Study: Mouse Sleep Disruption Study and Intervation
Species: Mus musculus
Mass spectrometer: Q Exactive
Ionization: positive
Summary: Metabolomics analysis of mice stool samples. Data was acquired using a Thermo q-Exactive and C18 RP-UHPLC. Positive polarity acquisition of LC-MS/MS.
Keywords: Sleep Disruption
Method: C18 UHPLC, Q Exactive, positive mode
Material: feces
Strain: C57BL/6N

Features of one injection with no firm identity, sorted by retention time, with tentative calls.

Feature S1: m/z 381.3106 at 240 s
+++, above 50% of base peak: [381.3099 [precursor]]
++, 10-50%: [72.0811 [C4H10N+] 257.1901 345.2921 [C22H37N2O+ loss of 2 H2O] 363.3007 [C22H39N2O2+ loss of H2O] 364.2845 [C22H38NO3+ loss of NH3]]
+, below 10%: [67.0546 [C5H7+] 70.0655 [C4H8N+] 81.0702 [C6H9+] 95.0857 [C7H11+] 98.0601 [C5H8NO+] 107.0854 [C8H11+] 109.1011 [C8H13+] 115.0867 [C5H11N2O+] 119.0855 [C9H11+] 121.1015 [C9H13+] 131.0856 [C10H11+] 145.1012 [C11H13+] 159.1167 [C12H15+] 161.0963 [C11H13O+] 173.0960 [C12H13O+] 187.1118 [C13H15O+ loss of C9H26N2O2] 229.1950 328.2633 [C22H34NO+ loss of 2 H2O + NH3] 329.2660 346.2715 362.2896 365.2898]
Interpretation: Tentative composition C22H41N2O3+. A better scan would help confirm this. (p = 0.84)

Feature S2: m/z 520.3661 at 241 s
+++, above 50% of base peak: [109.0650 [C7H9O+]]
++, 10-50%: [81.0703 [C6H9+] 95.0492 [C6H7O+] 95.0857 [C7H11+] 107.0856 [C8H11+] 109.1013 [C8H13+] 119.0854 [C9H11+] 121.1011 [C9H13+] 133.1013 [C10H13+] 145.1011 [C11H13+] 147.1168 [C11H15+] 149.1328 [C11H17+] 159.1172 [C12H15+] 161.1327 [C12H17+] 173.1325 [C13H17+] 189.1637 [C14H21+] 209.1906 [C14H25O+] 305.2470 [C20H33O2+] 387.2902 [C25H39O3+ loss of C5H11NO3] 467.3092]
+, below 10%: [69.0703 [C5H9+] 83.0858 [C6H11+] 93.0701 [C7H9+] 163.1474 [C12H19+] 165.0907 [C10H13O2+] 175.1484 [C13H19+] 185.1322 [C14H17+] 221.1541 [C14H21O2+]]
Interpretation: Ion C30H50NO6+, likely [M+NH4]+ of C30H46O6; structure open. (p = 0.76)

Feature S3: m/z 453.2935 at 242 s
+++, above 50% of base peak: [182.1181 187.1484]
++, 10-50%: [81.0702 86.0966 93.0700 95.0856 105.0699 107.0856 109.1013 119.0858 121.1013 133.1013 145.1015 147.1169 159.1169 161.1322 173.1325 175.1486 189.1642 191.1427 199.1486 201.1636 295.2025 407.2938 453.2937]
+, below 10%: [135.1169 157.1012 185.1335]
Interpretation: Low-mass fragments fit 173.1325 C13H17+, 161.1322 C12H17+, 159.1169 C12H15+, 157.1012 C12H13+, 147.1169 C11H15+, 145.1015 C11H13+, 135.1169 C10H15+, 133.1013 C10H13+, 121.1013 C9H13+, 119.0858 C9H11+, 109.1013 C8H13+, 107.0856 C8H11+, 105.0699 C8H9+, 95.0856 C7H11+, 93.0700 C7H9+, 86.0966 C5H12N+, 81.0702 C6H9+.

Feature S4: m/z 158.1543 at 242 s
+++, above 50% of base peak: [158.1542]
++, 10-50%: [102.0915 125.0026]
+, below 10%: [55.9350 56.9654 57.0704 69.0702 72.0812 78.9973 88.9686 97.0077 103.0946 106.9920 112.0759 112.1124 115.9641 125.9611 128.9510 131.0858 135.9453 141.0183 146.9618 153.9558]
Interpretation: Composition C9H20NO+; not identified further.

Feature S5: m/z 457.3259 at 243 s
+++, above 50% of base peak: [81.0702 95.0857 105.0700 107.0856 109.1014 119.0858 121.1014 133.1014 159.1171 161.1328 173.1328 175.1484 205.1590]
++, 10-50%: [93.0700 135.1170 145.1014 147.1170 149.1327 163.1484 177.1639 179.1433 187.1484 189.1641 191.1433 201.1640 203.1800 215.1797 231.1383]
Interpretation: Low-mass fragments fit 173.1328 C13H17+, 163.1484 C12H19+, 161.1328 C12H17+, 159.1171 C12H15+, 149.1327 C11H17+, 147.1170 C11H15+, 145.1014 C11H13+, 135.1170 C10H15+, 133.1014 C10H13+, 121.1014 C9H13+, 119.0858 C9H11+, 109.1014 C8H13+, 107.0856 C8H11+, 105.0700 C8H9+, 95.0857 C7H11+, 93.0700 C7H9+, 81.0702 C6H9+. Candidate ion formulas, none certain: C24H45N2O6+ 0.15.

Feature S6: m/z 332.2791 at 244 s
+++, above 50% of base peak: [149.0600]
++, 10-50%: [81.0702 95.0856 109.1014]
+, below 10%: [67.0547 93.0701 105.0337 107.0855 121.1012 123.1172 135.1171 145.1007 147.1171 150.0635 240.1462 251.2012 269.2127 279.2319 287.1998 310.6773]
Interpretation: Ion C18H38NO4+, likely [M+NH4]+ of C18H34O4; structure open.

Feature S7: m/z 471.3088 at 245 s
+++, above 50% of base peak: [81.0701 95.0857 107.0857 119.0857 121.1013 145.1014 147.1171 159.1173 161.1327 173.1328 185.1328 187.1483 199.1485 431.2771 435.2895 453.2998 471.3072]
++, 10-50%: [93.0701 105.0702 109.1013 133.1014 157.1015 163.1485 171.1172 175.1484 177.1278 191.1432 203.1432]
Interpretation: Losses from the precursor: H2O to 453.2998, 2 H2O to 435.2895. Candidate ion formulas, none certain: C29H43O5+ 0.63. Assuming C29H43O5+: main product ions: 453.2998 C29H41O4+, 435.2895 C29H39O3+, 431.2771 C26H39O5+, 203.1432 C14H19O+, 199.1485 C15H19+, 191.1432 C13H19O+, 187.1483 C14H19+, 185.1328 C14H17+, 177.1278 C12H17O+, 175.1484 C13H19+, 173.1328 C13H17+, 171.1172 C13H15+, 163.1485 C12H19+, 161.1327 C12H17+, 159.1173 C12H15+, 157.1015 C12H13+, 147.1171 C11H15+, 145.1014 C11H13+, 133.1014 C10H13+, 121.1013 C9H13+, 119.0857 C9H11+, 109.1013 C8H13+, 107.0857 C8H11+, 105.0702 C8H9+, 95.0857 C7H11+, 93.0701 C7H9+, 81.0701 C6H9+.

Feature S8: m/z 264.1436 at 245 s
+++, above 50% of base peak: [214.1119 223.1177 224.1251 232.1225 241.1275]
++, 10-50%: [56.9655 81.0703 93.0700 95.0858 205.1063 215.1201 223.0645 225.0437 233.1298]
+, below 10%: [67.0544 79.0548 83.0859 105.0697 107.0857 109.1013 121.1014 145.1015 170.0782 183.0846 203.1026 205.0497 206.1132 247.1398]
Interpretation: Low-mass fragments fit 145.1015 C11H13+, 121.1014 C9H13+, 109.1013 C8H13+, 107.0857 C8H11+, 95.0858 C7H11+, 93.0700 C7H9+, 83.0859 C6H11+, 81.0703 C6H9+, 79.0548 C6H7+, 67.0544 C5H7+.

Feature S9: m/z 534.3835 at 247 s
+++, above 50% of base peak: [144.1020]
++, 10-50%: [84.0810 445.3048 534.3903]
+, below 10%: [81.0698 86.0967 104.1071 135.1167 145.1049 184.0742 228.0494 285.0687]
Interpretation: Low-mass fragments fit 86.0967 C5H12N+, 84.0810 C5H10N+.

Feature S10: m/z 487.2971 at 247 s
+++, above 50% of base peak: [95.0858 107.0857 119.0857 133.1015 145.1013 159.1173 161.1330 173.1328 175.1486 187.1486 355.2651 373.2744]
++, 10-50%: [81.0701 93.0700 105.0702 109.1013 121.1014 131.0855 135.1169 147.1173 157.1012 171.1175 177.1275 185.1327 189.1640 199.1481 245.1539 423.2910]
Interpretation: Low-mass fragments fit 173.1328 C13H17+, 171.1175 C13H15+, 161.1330 C12H17+, 159.1173 C12H15+, 157.1012 C12H13+, 147.1173 C11H15+, 145.1013 C11H13+, 135.1169 C10H15+, 133.1015 C10H13+, 131.0855 C10H11+, 121.1014 C9H13+, 119.0857 C9H11+, 109.1013 C8H13+, 107.0857 C8H11+, 105.0702 C8H9+, 95.0858 C7H11+, 93.0700 C7H9+, 81.0701 C6H9+.

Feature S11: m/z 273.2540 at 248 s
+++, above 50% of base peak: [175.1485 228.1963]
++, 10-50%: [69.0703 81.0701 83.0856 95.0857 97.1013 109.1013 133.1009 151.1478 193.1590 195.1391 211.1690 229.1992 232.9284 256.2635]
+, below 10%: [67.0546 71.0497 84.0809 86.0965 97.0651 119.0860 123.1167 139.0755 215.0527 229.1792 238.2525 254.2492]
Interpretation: Losses from the precursor: C2H7N to 228.1963. Low-mass fragments fit 151.1478 C11H19+, 109.1013 C8H13+, 97.1013 C7H13+, 95.0857 C7H11+, 86.0965 C5H12N+, 83.0856 C6H11+, 81.0701 C6H9+, 69.0703 C5H9+, 67.0546 C5H7+.

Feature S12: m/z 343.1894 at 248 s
+++, above 50% of base peak: [163.0755 [C10H11O2+ loss of C4H21O5P] 222.1855 239.1466]
++, 10-50%: [55.0548 [C4H7+] 57.0704 [C4H9+] 67.0546 [C5H7+] 69.0703 [C5H9+] 71.0859 [C5H11+] 81.0702 [C6H9+] 83.0859 [C6H11+] 85.1013 [C6H13+] 88.0395 89.0599 [C4H9O2+] 95.0856 [C7H11+] 105.0337 [C7H5O+] 109.1012 [C8H13+] 121.1012 [C9H13+] 122.0968 125.0397 133.0859 [C6H13O3+] 137.1326 [C10H17+] 139.0215 150.0914 155.1433 [C10H19O+ loss of C4H13O6P] 223.1692 240.1963 258.1524 280.1726]
Interpretation: Tentative composition C14H32O7P+. The call may need more than this one scan. (p = 0.61).
Candidates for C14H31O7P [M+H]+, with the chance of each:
- 0.12 bis(2-butoxyethyl) 2-hydroxyethyl phosphate, CCCCOCCOP(=O)(OCCO)OCCOCCCC
- 0.88 none of these

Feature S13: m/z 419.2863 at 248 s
+++, above 50% of base peak: [166.0867 [C9H12NO2+] 295.1439 419.2866 [precursor]]
++, 10-50%: [57.0704 [C4H9+] 71.0859 [C5H11+] 81.0700 [C6H9+] 85.1015 [C6H13+] 95.0855 [C7H11+] 107.0854 [C8H11+] 109.1011 [C8H13+] 122.0272 130.0654 [C9H8N+] 149.0233 [C8H5O3+] 180.1020 [C10H14NO2+] 279.2320 [C18H31O2+ loss of C4H9N2NaO2] 291.1695 [C14H24N2NaO3+ loss of C8H16O]]
+, below 10%: [67.0549 [C5H7+] 69.0704 [C5H9+] 74.0966 [C4H12N+] 88.0155 [C4H3NNa+] 93.0700 [C7H9+] 107.8499 119.0856 [C9H11+] 121.1014 [C9H13+] 123.1166 [C9H15+] 164.1677]
Interpretation: Tentative composition C22H40N2NaO4+. Another ion of the same compound would help confirm this. (p = 0.57)

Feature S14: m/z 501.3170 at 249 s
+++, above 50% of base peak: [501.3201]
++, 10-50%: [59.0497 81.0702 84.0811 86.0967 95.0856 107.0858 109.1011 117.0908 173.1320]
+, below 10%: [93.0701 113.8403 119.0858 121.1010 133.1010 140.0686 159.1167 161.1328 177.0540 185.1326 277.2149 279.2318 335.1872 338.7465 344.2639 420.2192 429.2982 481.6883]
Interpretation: Low-mass fragments fit 173.1320 C13H17+, 161.1328 C12H17+, 159.1167 C12H15+, 133.1010 C10H13+, 121.1010 C9H13+, 119.0858 C9H11+, 109.1011 C8H13+, 107.0858 C8H11+, 95.0856 C7H11+, 93.0701 C7H9+, 86.0967 C5H12N+, 84.0811 C5H10N+, 81.0702 C6H9+, 59.0497 C3H7O+.

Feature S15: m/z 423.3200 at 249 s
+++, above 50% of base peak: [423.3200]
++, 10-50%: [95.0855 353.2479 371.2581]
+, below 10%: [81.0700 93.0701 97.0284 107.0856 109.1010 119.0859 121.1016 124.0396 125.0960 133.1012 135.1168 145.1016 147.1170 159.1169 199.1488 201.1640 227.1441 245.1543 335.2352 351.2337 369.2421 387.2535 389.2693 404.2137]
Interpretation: Tentative composition C24H43N2O4+. A better scan would help confirm this.
